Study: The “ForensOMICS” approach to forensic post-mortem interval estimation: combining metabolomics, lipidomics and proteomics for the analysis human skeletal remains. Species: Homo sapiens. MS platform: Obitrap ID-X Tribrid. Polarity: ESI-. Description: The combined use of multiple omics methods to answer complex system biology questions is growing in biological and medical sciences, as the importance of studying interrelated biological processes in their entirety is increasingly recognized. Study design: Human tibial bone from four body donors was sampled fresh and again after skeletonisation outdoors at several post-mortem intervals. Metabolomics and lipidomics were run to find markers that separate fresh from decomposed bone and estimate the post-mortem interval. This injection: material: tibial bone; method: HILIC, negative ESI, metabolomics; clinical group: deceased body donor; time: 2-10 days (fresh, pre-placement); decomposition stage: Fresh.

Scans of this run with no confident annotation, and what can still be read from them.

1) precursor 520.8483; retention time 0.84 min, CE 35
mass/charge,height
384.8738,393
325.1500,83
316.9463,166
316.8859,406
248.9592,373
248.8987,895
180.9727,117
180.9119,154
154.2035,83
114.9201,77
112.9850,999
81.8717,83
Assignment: Likely inorganic or metal-containing ion. The spectrum may be mixed.

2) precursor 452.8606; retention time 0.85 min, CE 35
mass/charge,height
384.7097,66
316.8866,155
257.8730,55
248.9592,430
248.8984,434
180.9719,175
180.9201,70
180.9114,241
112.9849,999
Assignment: Likely inorganic or metal-containing ion. The spectrum may be mixed.

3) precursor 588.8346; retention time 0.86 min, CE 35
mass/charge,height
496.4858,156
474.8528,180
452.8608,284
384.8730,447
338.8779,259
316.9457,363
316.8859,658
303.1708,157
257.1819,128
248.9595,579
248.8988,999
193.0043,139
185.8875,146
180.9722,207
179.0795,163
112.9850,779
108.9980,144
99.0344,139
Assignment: Likely inorganic or metal-containing ion. The spectrum may be mixed.

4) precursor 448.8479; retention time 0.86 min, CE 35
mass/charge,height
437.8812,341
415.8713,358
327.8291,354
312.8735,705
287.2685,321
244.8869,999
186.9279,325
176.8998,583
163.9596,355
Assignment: Likely inorganic or metal-containing ion. The spectrum may be mixed.

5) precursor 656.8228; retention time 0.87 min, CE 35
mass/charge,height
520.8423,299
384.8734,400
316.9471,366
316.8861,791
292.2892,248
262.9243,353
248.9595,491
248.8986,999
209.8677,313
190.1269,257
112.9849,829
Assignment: Likely inorganic or metal-containing ion.

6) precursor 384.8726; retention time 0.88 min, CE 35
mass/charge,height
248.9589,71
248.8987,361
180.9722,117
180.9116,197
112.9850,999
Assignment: Likely inorganic or metal-containing ion. The spectrum may be mixed.

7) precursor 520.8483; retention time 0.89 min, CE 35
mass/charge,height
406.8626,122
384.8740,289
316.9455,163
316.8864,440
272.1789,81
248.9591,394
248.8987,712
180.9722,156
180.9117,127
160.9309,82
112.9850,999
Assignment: Likely inorganic or metal-containing ion. The spectrum may be mixed.

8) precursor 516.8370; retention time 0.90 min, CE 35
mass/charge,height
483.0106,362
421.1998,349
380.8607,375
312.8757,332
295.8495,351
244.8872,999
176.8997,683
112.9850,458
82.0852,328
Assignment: Likely inorganic or metal-containing ion. The spectrum may be mixed.

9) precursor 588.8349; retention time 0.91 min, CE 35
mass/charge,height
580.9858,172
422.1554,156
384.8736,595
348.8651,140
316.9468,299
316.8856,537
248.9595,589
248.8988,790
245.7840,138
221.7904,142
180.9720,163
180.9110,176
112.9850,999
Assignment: Likely inorganic or metal-containing ion. The spectrum may be mixed.

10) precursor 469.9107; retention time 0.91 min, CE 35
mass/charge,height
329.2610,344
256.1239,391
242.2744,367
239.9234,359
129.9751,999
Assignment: Probably not a sample metabolite as such: salt cluster ion, C6H6NO15Na6-. A better scan would help confirm this.

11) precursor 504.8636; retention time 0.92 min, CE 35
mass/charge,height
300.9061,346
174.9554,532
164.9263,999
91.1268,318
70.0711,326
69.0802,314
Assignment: Likely inorganic or metal-containing ion.

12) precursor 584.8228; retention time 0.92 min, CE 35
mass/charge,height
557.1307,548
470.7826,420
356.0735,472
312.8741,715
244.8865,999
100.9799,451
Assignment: Likely inorganic or metal-containing ion. The spectrum may be mixed.

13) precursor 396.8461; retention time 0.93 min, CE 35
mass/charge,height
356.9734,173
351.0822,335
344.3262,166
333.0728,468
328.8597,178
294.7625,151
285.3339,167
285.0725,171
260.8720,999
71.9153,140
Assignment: Likely inorganic or metal-containing ion.

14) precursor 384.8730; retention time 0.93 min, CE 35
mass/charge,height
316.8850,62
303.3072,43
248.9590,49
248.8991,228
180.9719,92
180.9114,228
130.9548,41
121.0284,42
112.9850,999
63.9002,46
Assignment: Likely inorganic or metal-containing ion. The spectrum may be mixed.

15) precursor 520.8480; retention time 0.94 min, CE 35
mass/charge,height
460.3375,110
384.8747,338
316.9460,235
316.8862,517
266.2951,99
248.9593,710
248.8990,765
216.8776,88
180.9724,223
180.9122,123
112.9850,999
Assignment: Likely inorganic or metal-containing ion. The spectrum may be mixed.

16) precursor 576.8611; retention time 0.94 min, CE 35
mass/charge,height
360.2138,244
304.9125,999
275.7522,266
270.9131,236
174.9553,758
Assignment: Likely inorganic or metal-containing ion.

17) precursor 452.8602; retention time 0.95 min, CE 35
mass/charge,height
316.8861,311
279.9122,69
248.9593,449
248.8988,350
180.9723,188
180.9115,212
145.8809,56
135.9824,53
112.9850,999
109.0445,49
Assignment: Likely inorganic or metal-containing ion. The spectrum may be mixed.

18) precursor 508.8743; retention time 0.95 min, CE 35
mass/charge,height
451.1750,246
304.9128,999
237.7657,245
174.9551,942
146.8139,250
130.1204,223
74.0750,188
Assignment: Likely inorganic or metal-containing ion. The spectrum may be mixed.

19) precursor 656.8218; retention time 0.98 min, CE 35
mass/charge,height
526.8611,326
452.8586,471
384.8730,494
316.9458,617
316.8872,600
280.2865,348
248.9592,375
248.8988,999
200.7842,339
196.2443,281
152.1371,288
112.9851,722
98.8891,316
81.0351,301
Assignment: Likely inorganic or metal-containing ion. The spectrum may be mixed.

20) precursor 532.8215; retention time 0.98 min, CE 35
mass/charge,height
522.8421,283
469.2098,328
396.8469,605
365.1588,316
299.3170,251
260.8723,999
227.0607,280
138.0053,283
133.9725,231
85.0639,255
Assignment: Likely inorganic or metal-containing ion. A better scan would help confirm this.

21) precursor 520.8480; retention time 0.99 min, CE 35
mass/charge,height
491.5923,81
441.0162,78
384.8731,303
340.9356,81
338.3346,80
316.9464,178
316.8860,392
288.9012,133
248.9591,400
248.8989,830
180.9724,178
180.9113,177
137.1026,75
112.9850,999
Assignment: Likely inorganic or metal-containing ion. The spectrum may be mixed.

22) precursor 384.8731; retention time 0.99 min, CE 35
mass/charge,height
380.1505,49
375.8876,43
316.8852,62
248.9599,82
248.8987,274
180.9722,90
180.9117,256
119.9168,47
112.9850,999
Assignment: Likely inorganic or metal-containing ion. The spectrum may be mixed.

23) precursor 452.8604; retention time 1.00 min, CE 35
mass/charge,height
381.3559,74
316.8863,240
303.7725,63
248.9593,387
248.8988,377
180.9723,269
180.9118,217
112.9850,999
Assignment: Likely inorganic or metal-containing ion. The spectrum may be mixed.

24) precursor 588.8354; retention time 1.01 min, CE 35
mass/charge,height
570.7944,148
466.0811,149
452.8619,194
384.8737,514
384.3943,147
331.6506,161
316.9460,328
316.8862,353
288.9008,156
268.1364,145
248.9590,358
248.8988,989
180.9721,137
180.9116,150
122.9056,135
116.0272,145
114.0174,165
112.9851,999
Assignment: Likely inorganic or metal-containing ion. The spectrum may be mixed.

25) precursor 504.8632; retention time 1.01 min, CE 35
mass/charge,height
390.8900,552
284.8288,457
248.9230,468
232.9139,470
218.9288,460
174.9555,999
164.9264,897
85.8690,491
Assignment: Likely inorganic or metal-containing ion.
